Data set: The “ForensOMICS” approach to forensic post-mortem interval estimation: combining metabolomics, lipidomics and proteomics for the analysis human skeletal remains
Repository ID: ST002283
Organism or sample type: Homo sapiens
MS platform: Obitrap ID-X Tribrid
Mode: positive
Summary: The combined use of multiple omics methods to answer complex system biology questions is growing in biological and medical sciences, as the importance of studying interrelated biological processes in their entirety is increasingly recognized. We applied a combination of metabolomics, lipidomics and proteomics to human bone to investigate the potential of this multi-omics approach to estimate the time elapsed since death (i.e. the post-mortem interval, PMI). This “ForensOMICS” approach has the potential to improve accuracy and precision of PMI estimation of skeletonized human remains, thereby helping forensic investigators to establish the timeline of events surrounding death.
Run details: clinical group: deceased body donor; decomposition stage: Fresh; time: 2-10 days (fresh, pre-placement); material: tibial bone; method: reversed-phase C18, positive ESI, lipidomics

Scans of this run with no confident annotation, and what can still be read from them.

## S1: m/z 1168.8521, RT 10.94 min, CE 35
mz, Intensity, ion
133.0861, 100, 
897.7515, 90, 
177.1124, 45, C8H17O4+
117.0912, 32, C6H13O2+
1152.8306, 27, 
838.4362, 24, 
1092.9958, 18, 
696.8453, 18, 
341.3417, 16, C22H45O2+
610.7838, 16, 
338.7675, 15, 
131.0705, 14, C6H11O3+
161.1175, 13, C8H17O3+
241.0338, 13, C10H9O7+
179.0166, 12, 
110.0413, 10, 
126.1014, 10, 
Assignment: Ion C58H122NO21+, likely [M+NH4]+ of C58H118O21; structure open.
Possible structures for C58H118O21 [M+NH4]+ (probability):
  CCCCCCCCCCCCCCCCCCOCCOCCOCCOCCOCCOCCOCCOCCOCCOCCOCCOCCOCCOCCOCCOCCOCCOCCOCCOCCO (0.46)
  not listed (0.54)

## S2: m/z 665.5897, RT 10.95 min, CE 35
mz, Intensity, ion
89.0598, 100, 
133.0862, 66, 
369.3535, 40, C27H45+
177.1124, 27, 
87.0441, 19, C4H7O2+
221.1386, 16, 
384.1460, 10, 
135.1170, 8, C10H15+
131.0708, 7, C6H11O3+
279.2324, 7, C18H31O2+
199.1258, 7, 
85.1011, 6, C6H13+
440.2058, 6, 
239.1501, 6, 
605.7625, 6, 
643.4465, 6, 
536.0938, 6, 
233.8712, 5, 
Assignment: Ion C45H77O3+, likely [M+H]+ of C45H76O3; structure open.

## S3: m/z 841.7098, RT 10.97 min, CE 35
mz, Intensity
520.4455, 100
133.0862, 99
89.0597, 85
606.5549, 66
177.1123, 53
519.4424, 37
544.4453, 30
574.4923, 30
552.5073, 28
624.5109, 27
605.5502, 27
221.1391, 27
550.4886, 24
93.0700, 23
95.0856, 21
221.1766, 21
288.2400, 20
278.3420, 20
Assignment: Ion formula probably C53H94NO6+. What was isolated is the M+1 isotope of that ion. The spectrum may be mixed.

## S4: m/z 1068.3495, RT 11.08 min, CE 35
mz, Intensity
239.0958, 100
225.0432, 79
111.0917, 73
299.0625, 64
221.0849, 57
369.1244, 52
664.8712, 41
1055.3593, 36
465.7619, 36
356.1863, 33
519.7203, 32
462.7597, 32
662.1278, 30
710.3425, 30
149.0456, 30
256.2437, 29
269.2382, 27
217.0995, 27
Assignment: Likely siloxane background ion. This scan alone may not settle the call.

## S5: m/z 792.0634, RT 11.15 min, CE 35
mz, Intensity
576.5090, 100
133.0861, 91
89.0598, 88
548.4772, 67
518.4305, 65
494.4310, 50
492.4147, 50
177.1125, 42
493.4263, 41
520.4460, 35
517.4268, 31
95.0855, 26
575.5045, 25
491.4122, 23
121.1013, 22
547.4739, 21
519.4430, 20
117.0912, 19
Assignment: Low-mass fragments fit 121.1013 C9H13+, 117.0912 C6H13O2+, 95.0855 C7H11+, 89.0598 C4H9O2+. The spectrum may be mixed.

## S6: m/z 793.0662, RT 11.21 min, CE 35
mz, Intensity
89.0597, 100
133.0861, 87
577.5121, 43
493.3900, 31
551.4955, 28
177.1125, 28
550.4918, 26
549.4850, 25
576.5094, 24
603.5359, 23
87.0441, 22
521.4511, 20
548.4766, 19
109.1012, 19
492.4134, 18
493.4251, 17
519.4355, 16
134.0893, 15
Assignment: Low-mass fragments fit 109.1012 C8H13+, 89.0597 C4H9O2+, 87.0441 C4H7O2+. The spectrum may be mixed.

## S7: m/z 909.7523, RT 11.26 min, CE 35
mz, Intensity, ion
909.7527, 100, C56H102NaO7+ (precursor)
578.5236, 26, 
577.5206, 12, C37H69O4+
133.0860, 9, 
339.2909, 8, C21H39O3+
95.0856, 8, C7H11+
576.5098, 7, 
313.2747, 7, C19H37O3+
627.4975, 6, 
177.1126, 6, 
892.7128, 5, 
121.1014, 5, C9H13+
602.5267, 3, 
215.1443, 3, 
283.1751, 3, C12H27O7+
319.2254, 3, C18H32NaO3+
575.5035, 3, 
693.3447, 3, 
Assignment: Ion formula probably C56H102NaO7+. The spectrum may be mixed.

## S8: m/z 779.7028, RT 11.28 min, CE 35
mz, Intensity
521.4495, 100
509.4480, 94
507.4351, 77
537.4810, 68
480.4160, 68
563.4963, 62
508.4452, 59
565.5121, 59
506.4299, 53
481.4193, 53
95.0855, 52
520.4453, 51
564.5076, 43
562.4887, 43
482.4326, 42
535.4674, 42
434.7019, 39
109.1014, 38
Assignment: Low-mass fragments fit 109.1014 C8H13+, 95.0855 C7H11+.

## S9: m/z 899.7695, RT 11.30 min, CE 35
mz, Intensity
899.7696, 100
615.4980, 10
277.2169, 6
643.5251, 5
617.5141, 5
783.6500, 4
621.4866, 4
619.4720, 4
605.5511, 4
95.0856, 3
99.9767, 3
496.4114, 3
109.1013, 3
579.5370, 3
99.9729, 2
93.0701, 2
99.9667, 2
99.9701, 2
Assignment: Low-mass fragments fit 109.1013 C8H13+, 95.0856 C7H11+, 93.0701 C7H9+.

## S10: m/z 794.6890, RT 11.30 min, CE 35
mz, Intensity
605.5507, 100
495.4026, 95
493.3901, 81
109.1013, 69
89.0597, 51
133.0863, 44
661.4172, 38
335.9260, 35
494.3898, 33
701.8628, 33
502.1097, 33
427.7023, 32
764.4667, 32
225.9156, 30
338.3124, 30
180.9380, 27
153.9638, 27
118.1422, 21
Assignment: Low-mass fragments fit 109.1013 C8H13+, 89.0597 C4H9O2+.

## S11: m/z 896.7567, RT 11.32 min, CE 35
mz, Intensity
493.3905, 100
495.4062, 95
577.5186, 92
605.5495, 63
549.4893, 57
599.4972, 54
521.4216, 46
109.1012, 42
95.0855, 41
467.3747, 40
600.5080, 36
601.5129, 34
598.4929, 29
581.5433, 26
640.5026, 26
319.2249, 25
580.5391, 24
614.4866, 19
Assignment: Low-mass fragments fit 109.1012 C8H13+, 95.0855 C7H11+.

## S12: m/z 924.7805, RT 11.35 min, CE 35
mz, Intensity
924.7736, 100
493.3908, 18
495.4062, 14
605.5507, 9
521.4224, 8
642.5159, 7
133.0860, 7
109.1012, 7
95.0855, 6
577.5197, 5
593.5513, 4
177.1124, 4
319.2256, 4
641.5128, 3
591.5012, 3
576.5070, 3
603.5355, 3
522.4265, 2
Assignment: Low-mass fragments fit 109.1012 C8H13+, 95.0855 C7H11+. The spectrum may be mixed.

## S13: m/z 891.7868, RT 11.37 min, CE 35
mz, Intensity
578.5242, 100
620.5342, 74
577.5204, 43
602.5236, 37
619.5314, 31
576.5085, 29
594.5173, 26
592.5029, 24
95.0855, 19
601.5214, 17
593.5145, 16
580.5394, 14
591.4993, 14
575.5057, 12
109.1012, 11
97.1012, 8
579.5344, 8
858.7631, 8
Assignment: Ion formula C55H104NO7+; adduct and structure open. What was isolated is the M+1 isotope of that ion.

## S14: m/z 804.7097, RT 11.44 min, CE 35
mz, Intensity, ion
549.4771, 100, C34H63NO4+•
89.0597, 91, 
576.0083, 88, 
499.8218, 79, 
247.9500, 72, 
133.0861, 67, 
176.9932, 63, 
182.0361, 56, 
111.8904, 50, 
121.0739, 47, 
97.1008, 44, C7H13+
93.0356, 41, 
94.0294, 39, 
87.0443, 35, C4H7O2+
Assignment: Ion formula probably C50H94NO6+.

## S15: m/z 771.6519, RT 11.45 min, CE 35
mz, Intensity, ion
771.6494, 100, C47H88NaO6+ (precursor)
549.4895, 2, C35H65O4+
571.4711, 2, C35H64NaO4+
515.4088, 2, C31H56NaO4+
521.4581, 2, C33H61O4+
543.4404, 1, C33H60NaO4+
493.4268, 1, C31H57O4+
95.0855, 1, C7H11+
467.4113, 1, C29H55O4+
517.4234, 1, 
133.0860, 1, 
109.1012, 1, C8H13+
489.3929, 1, 
89.0597, 1, 
495.4424, 1, C31H59O4+
Assignment: Ion C47H88NaO6+, likely [M+Na]+ of C47H88O6; structure open.

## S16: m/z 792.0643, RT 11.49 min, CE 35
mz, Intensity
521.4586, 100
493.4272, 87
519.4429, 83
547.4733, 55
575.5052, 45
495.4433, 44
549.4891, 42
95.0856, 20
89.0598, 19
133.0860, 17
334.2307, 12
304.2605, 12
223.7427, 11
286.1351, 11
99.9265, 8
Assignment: Low-mass fragments fit 95.0856 C7H11+, 89.0598 C4H9O2+. The spectrum may be mixed.

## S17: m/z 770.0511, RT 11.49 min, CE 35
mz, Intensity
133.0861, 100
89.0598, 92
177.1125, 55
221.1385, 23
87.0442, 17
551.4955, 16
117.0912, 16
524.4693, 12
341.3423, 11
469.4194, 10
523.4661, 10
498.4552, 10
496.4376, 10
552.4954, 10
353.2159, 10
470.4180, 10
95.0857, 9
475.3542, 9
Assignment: Low-mass fragments fit 117.0912 C6H13O2+, 95.0857 C7H11+, 89.0598 C4H9O2+, 87.0442 C4H7O2+. The spectrum may be mixed.

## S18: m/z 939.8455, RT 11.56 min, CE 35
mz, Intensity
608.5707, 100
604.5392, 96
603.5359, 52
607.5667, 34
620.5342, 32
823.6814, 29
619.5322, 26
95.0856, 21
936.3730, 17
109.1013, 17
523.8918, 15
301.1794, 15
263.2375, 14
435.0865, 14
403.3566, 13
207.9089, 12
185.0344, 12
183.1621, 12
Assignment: Low-mass fragments fit 109.1013 C8H13+, 95.0856 C7H11+.

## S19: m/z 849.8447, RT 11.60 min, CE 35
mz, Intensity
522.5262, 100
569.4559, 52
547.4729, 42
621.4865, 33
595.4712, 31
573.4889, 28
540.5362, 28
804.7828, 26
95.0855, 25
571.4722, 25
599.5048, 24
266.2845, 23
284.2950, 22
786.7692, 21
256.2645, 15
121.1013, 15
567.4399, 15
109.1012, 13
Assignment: Low-mass fragments fit 121.1013 C9H13+, 109.1012 C8H13+, 95.0855 C7H11+. The spectrum may be mixed.

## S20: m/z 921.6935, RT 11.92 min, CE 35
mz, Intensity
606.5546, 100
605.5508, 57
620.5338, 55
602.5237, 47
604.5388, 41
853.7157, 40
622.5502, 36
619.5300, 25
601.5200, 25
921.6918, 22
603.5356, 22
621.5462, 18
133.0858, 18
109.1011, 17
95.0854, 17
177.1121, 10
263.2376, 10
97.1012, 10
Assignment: Low-mass fragments fit 109.1011 C8H13+, 97.1012 C7H13+, 95.0854 C7H11+. The spectrum may be mixed.

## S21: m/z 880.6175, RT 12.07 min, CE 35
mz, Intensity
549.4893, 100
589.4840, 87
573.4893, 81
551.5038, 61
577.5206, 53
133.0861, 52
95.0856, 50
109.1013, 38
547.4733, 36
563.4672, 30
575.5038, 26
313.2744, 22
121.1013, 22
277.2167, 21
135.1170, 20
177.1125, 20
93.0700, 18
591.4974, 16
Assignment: Low-mass fragments fit 135.1170 C10H15+, 121.1013 C9H13+, 109.1013 C8H13+, 95.0856 C7H11+, 93.0700 C7H9+. The spectrum may be mixed.

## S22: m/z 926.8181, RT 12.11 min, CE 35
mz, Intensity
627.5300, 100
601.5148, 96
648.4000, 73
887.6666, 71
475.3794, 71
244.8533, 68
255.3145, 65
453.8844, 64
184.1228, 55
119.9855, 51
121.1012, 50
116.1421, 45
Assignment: Ion formula C59H108NO6+; adduct and structure open.

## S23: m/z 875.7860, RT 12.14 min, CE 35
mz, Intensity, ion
577.5116, 100, 
578.5168, 86, C36H68NO4+
602.5167, 71, C38H68NO4+
576.5054, 70, 
601.5118, 65, 
575.4971, 55, 
579.5269, 33, 
580.5295, 26, C36H70NO4+
574.4921, 24, 
95.0856, 24, C7H11+
600.5093, 23, 
603.5309, 21, C34H71N2O6+
858.7538, 19, C54H100NO6+ (NH3 lost)
604.5250, 15, 
135.1174, 12, C10H15+
109.1013, 11, C8H13+
262.2258, 9, 
785.4274, 8, 
Assignment: Ion formula probably C54H103N2O6+.
Possible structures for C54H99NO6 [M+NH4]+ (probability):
  CCCCCC=CCC=CCCCCCCCC(=O)OC(COC(=O)CCCCCCCC=CCCCCCCCN)COC(=O)CCCCCCCCCCCCCCC (in silico) (0.07)
  CCCCCC=CCC=CCCCCCCCC(=O)OCC(COC(=O)CCCCCCCC=CCCCCCCCN)OC(=O)CCCCCCCCCCCCCCC (in silico) (0.04)
  not listed (0.89)

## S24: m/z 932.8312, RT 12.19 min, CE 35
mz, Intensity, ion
615.5001, 100, 
603.5366, 91, C39H71O4+
599.5055, 44, 
601.5208, 29, C39H69O4+
277.2169, 28, C18H29O2+
95.0856, 21, C7H11+
339.2907, 20, C21H39O3+
617.5151, 18, C39H69O5+
261.2220, 18, C18H29O+
135.1171, 16, C10H15+
881.7610, 16, 
121.1013, 15, C9H13+
109.1013, 14, C8H13+
265.2533, 12, C18H33O+
879.7457, 11, 
107.0856, 10, C8H11+
149.1328, 10, C11H17+
493.3908, 8, C30H53O5+
Assignment: Ion formula probably C58H110NO7+. This ion alone may not settle the call.

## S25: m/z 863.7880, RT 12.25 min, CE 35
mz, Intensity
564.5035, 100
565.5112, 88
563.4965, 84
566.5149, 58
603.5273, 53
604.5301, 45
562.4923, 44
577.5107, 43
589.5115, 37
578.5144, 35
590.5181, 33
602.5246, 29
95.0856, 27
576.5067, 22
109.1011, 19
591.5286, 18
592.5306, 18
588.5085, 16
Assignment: Ion formula C54H104NO6+; adduct and structure open. What was isolated is the M+1 isotope of that ion.
